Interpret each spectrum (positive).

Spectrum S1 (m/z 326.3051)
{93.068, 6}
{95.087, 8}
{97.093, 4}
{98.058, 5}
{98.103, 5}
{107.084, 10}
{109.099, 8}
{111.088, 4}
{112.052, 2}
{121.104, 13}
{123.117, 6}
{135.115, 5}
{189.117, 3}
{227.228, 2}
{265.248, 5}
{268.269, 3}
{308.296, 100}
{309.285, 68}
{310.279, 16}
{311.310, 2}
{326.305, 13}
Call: C20H40NO2+; most likely C20H39NO2 as [M+H]+. No structure assigned. (p = 0.81). Retention time: 386 s.
Annotated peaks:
326.305 precursor
308.296 C20H38NO+ (loss of H2O)
135.115 C10H15+
123.117 C9H15+
109.099 C8H13+
107.084 C8H11+
98.058 C5H8NO+
95.087 C7H11+
93.068 C7H9+

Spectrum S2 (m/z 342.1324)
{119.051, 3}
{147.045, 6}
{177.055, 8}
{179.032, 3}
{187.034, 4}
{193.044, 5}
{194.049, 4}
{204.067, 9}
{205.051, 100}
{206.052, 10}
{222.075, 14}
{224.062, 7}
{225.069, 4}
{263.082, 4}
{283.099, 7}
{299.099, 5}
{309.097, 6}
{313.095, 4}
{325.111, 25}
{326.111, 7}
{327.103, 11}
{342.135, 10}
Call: Likely O=C1CC(c2ccc(O)cc2)Oc2cc(O)c(C3CCCN3)c(O)c21 (C19H19NO5, [M+H]+). Class: Flavonoids. (p = 0.73). Retention time: 157 s.
Annotated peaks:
342.135 precursor
283.099 C17H15O4+ (loss of C2H5NO)
222.075 C11H12NO4+
204.067 C11H10NO3+
177.055 C10H9O3+
147.045 C9H7O2+
Ranked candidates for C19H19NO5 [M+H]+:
O=C1CC(c2ccc(O)cc2)Oc2cc(O)c(C3CCCN3)c(O)c21 (0.73)
none of these (0.27)

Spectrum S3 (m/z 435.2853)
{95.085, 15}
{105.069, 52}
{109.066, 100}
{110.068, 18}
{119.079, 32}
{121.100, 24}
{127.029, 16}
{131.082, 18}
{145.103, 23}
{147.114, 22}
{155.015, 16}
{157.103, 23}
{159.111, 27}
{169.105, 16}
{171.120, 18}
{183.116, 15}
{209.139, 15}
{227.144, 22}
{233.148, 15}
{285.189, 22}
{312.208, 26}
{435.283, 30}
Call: Tentative composition C24H39N2O5+. (p = 0.66). Retention time: 396 s.
Annotated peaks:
435.283 precursor
233.148 C10H21N2O4+
227.144 C16H19O+
209.139 C9H21O5+
183.116 C14H15+
159.111 C7H15N2O2+
147.114 C6H15N2O2+
131.082 C5H11N2O2+
121.100 C9H13+
109.066 C7H9O+
105.069 C8H9+
95.085 C7H11+

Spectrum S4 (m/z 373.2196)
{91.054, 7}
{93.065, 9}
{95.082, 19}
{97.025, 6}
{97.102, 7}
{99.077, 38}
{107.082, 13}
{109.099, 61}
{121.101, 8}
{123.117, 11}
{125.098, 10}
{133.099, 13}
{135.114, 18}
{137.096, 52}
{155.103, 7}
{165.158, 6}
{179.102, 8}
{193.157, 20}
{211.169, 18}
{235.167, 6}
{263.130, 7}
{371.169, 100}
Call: Tentative composition C19H33O7+. Retention time: 125 s.

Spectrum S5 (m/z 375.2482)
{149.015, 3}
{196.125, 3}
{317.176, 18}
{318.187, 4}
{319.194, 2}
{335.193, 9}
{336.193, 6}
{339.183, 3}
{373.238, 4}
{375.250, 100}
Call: Composition C21H36NaO4+; not identified further. Another ion of the same compound would help confirm this. Retention time: 359 s.

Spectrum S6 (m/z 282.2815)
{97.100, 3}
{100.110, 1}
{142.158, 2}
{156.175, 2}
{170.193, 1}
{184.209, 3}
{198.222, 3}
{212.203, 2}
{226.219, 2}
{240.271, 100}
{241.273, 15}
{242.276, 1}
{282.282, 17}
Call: Composition C18H36NO+; not identified further. Retention time: 406 s.

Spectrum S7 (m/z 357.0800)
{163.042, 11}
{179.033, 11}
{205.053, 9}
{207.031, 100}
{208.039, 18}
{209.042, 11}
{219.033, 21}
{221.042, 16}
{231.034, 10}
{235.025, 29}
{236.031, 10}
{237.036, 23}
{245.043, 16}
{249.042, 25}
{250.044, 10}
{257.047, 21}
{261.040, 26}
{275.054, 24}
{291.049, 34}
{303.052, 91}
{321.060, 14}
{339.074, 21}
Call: C15H17O10+; most likely C15H16O10 as [M+H]+. No structure assigned. (p = 0.95). Retention time: 67 s.
Annotated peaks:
321.060 C15H13O8+ (loss of 2 H2O)
303.052 C15H11O7+ (loss of 3 H2O)
291.049 C14H11O7+ (loss of CH6O3)
275.054 C14H11O6+ (loss of CH6O4)
261.040 C13H9O6+ (loss of C2H8O4)
257.047 C7H13O10+
245.043 C13H9O5+
237.036 C11H9O6+
235.025 C11H7O6+
231.034 C5H11O10+
221.042 C11H9O5+
219.033 C4H11O10+
209.042 C10H9O5+
179.033 C9H7O4+

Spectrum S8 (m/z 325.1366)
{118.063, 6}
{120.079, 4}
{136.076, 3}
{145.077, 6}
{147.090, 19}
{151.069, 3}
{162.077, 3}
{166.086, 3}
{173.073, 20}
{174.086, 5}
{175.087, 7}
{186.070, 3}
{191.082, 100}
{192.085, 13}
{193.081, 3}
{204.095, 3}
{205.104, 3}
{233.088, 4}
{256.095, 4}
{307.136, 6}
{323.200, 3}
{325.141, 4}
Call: Likely Quinoxalinedione + 2Methyl +, Cc1cc2[nH]c(=O)c(=O)n(CC(O)C(O)C(O)CO)c2cc1C (C15H20N2O6, [M+H]+). Class: Diazanaphthalenes. (p = 0.75). Retention time: 112 s.
Annotated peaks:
325.141 precursor
191.082 C10H11N2O2+ (*n1c(=O)c(=O)[nH]c2cc(C)c(C)cc21)
175.087 C10H11N2O+
147.090 C9H11N2+
145.077 C9H9N2+
120.079 C8H10N+
118.063 C8H8N+
Ranked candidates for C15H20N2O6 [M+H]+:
Quinoxalinedione + 2Methyl +, Cc1cc2[nH]c(=O)c(=O)n(CC(O)C(O)C(O)CO)c2cc1C (0.75)
Cc1cc2[nH]c(=O)c(=O)[nH]c2c(CC(O)C(O)C(O)CO)c1C (0.05)
none of these (0.20)

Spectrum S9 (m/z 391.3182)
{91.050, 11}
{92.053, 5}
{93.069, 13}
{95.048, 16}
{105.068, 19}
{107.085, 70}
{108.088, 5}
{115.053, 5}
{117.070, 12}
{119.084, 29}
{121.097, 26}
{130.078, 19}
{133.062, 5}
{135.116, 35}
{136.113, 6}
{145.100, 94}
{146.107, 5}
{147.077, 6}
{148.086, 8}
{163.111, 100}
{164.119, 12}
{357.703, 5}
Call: Tentative composition C25H43O3+. (p = 0.67). Retention time: 395 s.
Annotated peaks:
163.111 C11H15O+
145.100 C11H13+
135.116 C10H15+
133.062 C9H9O+
119.084 C9H11+
117.070 C9H9+
115.053 C9H7+
107.085 C8H11+
105.068 C8H9+
95.048 C6H7O+
93.069 C7H9+

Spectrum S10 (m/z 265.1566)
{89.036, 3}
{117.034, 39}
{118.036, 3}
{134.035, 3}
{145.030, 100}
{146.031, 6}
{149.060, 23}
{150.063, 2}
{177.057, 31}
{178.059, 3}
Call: Best structure, with high confidence: Feruloylputrescine, COc1cc(C=CC(=O)NCCCCN)ccc1O (C14H20N2O3, [M+H]+). Much of the strong signal is not assigned to this ion. Retention time: 80 s.

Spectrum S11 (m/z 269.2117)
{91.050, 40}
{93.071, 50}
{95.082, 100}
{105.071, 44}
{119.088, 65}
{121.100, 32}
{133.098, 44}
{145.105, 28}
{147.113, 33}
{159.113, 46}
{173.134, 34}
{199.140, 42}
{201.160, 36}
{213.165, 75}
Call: Tentative composition C16H29O3+. Much of the strong signal is not assigned to this ion. Retention time: 232 s.

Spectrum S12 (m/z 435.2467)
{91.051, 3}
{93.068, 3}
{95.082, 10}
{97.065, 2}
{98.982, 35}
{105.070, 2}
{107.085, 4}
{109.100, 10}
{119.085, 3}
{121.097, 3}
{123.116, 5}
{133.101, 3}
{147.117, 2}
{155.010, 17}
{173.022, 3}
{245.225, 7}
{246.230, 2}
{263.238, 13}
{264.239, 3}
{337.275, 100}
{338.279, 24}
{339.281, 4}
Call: Tentatively the lipid LPA 18:2 (C21H39O7P, [M+H]+). (p = 0.58). Retention time: 313 s.
Annotated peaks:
337.275 C21H37O3+ (loss of H3PO4)
263.238 C18H31O+
245.225 C18H29+
123.116 C9H15+
109.100 C8H13+
98.982 H4O4P+

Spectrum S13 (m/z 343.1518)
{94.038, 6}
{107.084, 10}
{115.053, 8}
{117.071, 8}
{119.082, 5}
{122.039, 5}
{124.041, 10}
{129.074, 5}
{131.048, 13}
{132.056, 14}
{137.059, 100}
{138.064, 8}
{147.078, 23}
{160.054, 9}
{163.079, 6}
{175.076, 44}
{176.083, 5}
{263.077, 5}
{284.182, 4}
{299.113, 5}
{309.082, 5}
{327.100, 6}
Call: Tentative composition C20H23O5+. A better scan would help confirm this. (p = 0.76). Retention time: 130 s.
Annotated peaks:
175.076 C11H11O2+
147.078 C10H11O+
137.059 C8H9O2+
131.048 C9H7O+
117.071 C9H9+
115.053 C9H7+
107.084 C8H11+

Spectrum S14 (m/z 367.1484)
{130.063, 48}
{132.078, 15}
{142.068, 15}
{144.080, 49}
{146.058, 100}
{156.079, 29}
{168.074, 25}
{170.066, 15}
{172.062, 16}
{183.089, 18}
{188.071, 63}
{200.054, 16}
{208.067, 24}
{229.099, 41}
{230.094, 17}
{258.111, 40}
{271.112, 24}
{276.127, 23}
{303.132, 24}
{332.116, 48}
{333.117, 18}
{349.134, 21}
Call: Tentatively 1-beta-D-Glucopyranosyl-L-tryptophan, NC(Cc1cn(C2OC(CO)C(O)C(O)C2O)c2ccccc12)C(=O)O (C17H22N2O7, [M+H]+). (p = 0.67). Retention time: 54 s.
Annotated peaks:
303.132 C16H19N2O4+ (loss of CH2O2 + H2O)
258.111 C15H16NO3+
229.099 C13H13N2O2+
200.054 C8H10NO5+
188.071 C11H10NO2+
170.066 C4H12NO6+
156.079 C11H10N+
146.058 C9H8NO+
144.080 C10H10N+
130.063 C9H8N+
Ranked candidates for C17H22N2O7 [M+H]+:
1-beta-D-Glucopyranosyl-L-tryptophan, NC(Cc1cn(C2OC(CO)C(O)C(O)C2O)c2ccccc12)C(=O)O (0.67)
Tryptophan 2-C-mannoside, NC(Cc1c(C2OC(CO)C(O)C(O)C2O)[nH]c2ccccc12)C(=O)O (0.09)
none of these (0.24)

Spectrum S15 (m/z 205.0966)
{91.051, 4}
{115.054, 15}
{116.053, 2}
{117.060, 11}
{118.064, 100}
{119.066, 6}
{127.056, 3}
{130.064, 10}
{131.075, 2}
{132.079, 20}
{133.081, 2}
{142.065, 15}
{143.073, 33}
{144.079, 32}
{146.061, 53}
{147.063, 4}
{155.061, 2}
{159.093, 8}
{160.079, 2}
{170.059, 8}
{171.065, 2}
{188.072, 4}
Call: Likely Tryptophan, NC(Cc1c[nH]c2ccccc12)C(=O)O (C11H12N2O2, [M+H]+). Class: Indoles and derivatives. (p = 0.72). Retention time: 62 s.
Annotated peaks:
188.072 C11H10NO2+ (loss of NH3)
170.059 C11H8NO+ (loss of H2O + NH3)
146.061 C9H8NO+ (loss of C2H5NO)
144.079 C10H10N+ (loss of CH3NO2)
142.065 C10H8N+ (loss of CH5NO2)
132.079 C9H10N+ (*Cc1c[nH]c2ccccc12)
130.064 C9H8N+ indolylmethyl (quinolinium)
118.064 C8H8N+ (*c1c[nH]c2ccccc12)
115.054 C9H7+ (loss of C2H6N2O2)
91.051 C2H7N2O2+
Ranked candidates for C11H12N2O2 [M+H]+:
Tryptophan, NC(Cc1c[nH]c2ccccc12)C(=O)O (0.72)
none of these (0.28)

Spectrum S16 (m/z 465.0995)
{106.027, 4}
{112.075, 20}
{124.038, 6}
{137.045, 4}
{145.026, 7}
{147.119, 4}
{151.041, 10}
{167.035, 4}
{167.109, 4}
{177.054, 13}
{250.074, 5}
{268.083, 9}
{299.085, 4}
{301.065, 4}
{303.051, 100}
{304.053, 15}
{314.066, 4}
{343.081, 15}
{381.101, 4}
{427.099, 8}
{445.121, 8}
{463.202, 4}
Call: Tentative composition C21H21O12+. Class: Flavonoids. (p = 0.79). Retention time: 144 s.
Annotated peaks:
343.081 C18H15O7+
303.051 C15H11O7+
177.054 C10H9O3+

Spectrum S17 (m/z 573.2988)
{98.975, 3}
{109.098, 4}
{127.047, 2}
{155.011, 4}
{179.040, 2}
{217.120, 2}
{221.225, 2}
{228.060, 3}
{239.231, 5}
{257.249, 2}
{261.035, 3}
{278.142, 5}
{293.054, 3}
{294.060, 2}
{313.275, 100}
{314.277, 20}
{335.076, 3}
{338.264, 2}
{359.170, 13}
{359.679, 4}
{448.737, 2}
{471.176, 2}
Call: Tentatively the lipid LPI 16:0 (C25H49O12P, [M+H]+). (p = 0.70). Retention time: 296 s.
Annotated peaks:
313.275 C19H37O3+

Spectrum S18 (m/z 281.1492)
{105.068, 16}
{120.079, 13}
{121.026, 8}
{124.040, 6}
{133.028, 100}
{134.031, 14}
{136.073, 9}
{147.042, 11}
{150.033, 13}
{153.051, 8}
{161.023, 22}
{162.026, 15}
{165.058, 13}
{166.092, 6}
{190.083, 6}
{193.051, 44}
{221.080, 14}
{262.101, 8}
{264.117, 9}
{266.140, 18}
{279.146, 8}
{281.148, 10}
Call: C14H21N2O4+; most likely C14H20N2O4 as [M+H]+. No structure assigned. (p = 0.79). Retention time: 56 s.
Annotated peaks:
221.080 C12H13O4+ (loss of C2H8N2)
147.042 C9H7O2+
133.028 C8H5O2+
124.040 C6H6NO2+
121.026 C7H5O2+
120.079 C8H10N+
105.068 C8H9+

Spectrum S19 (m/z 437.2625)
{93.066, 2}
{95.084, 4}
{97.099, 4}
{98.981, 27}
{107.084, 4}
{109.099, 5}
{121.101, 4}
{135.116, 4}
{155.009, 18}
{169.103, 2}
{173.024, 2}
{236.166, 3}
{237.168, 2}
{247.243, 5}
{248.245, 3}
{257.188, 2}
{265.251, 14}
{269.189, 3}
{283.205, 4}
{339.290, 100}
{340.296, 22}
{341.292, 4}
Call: C21H42O7P+; most likely C21H41O7P as [M+H]+. No structure assigned. Class: Glycerophospholipids. (p = 0.91). Retention time: 346 s.
Annotated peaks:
339.290 C21H39O3+ (loss of H3PO4)
265.251 C18H33O+
247.243 C18H31+
155.009 C3H8O5P+
135.116 C10H15+
121.101 C9H13+
107.084 C8H11+

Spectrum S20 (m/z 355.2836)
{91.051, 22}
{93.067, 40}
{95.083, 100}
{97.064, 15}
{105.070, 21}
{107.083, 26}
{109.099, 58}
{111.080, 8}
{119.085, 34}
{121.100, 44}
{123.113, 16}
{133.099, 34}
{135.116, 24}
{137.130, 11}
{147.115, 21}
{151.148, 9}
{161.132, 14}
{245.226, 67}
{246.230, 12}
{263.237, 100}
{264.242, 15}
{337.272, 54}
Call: Composition C21H39O4+; not identified further. Class: Fatty Acyls. (p = 1.00). Retention time: 325 s.
Annotated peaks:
337.272 C21H37O3+ (loss of H2O)
263.237 C18H31O+ (loss of C3H8O3)
245.226 C18H29+
161.132 C12H17+
151.148 C11H19+
147.115 C11H15+
135.116 C10H15+
133.099 C10H13+
121.100 C9H13+
119.085 C9H11+
111.080 C7H11O+
109.099 C8H13+
105.070 C8H9+
97.064 C6H9O+

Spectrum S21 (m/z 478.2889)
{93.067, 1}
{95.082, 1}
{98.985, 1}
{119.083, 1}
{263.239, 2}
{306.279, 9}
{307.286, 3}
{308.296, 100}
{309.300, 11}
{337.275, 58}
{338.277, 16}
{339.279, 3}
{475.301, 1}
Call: Probably LPE 18:2, C23H44NO7P, as [M+H]+. (p = 0.85). Retention time: 302 s.
Annotated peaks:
337.275 C21H37O3+
308.296 C20H38NO+
306.279 C20H36NO+

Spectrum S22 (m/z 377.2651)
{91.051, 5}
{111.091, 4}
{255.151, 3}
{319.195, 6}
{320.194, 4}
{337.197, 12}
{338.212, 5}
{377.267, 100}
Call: Composition C21H38NaO4+; not identified further. Another ion of the same compound would help confirm this. Retention time: 383 s.

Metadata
Listed for the study as a whole: Solanum lycopersicum, Capsicum annuum, Solanum umbelliferum
Acquired on: micrOTOF-Q II
Fruit state: dry
Material: fruit
Extract: ethyl acetate:methanol:water 2:2:1
Project: 3D Nightshades MTQ
